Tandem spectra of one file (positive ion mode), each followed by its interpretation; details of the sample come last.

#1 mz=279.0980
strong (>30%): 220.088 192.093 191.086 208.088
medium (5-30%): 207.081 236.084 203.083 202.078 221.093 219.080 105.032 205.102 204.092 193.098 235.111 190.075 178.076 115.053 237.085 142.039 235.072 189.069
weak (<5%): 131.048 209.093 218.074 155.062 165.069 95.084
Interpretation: Tentative composition C18H15O3+. Another ion of the same compound would help confirm this. It comes off at 8.1 min.
Peak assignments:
- 105.032 C7H5O+
- 115.053 C9H7+
- 131.048 C9H7O+
- 189.069 C15H9+ loss of C3H6O3
- 191.086 C15H11+ loss of C3H4O3
- 203.083 C16H11+ loss of C2H4O3
- 205.102 C16H13+ loss of C2H2O3
- 207.081 C15H11O+ loss of C3H4O2
- 219.080 C16H11O+ loss of C2H4O2
- 235.072 C16H11O2+ loss of C2H4O
- 235.111 C17H15O+ loss of CO2

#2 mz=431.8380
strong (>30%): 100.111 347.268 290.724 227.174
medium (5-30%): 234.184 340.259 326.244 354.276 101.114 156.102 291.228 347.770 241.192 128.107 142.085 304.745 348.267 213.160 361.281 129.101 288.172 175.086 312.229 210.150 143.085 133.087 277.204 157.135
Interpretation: Fragments with one fitting formula: 143.085 C11H11+, 100.111 C6H14N+. It comes off at 8.3 min.

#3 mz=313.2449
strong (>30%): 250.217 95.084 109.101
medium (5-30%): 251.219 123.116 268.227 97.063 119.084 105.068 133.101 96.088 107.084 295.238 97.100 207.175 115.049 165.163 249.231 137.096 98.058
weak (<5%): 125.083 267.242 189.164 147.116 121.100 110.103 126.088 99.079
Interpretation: Tentative composition C17H33N2O3+. It comes off at 8.6 min.
Peak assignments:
- 95.084 C7H11+
- 97.063 C6H9O+
- 97.100 C7H13+
- 98.058 C5H8NO+
- 105.068 C8H9+
- 107.084 C8H11+
- 109.101 C8H13+
- 115.049 C4H7N2O2+
- 119.084 C9H11+
- 121.100 C9H13+
- 123.116 C9H15+
- 133.101 C10H13+
- 137.096 C9H13O+
- 147.116 C11H15+
- 165.163 C12H21+
- 189.164 C14H21+
- 207.175 C14H23O+
- 249.231 C16H29N2+ loss of CH2O2 + H2O
- 250.217 C16H28NO+ loss of CH5NO2
- 267.242 C16H31N2O+ loss of CH2O2
- 268.227 C16H30NO2+ loss of CH3NO
- 295.238 C17H31N2O2+ loss of H2O

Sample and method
Sample origin: Photorhabdus or Xenorhabdus
Acquired on: impact
Preparation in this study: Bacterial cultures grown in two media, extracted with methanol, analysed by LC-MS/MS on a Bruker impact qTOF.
Extract: methanol
Method: Bruker impact qTOF LC-MS/MS
Material: bacterial culture extract
Study: PhotoXeno Thai screen
Tags: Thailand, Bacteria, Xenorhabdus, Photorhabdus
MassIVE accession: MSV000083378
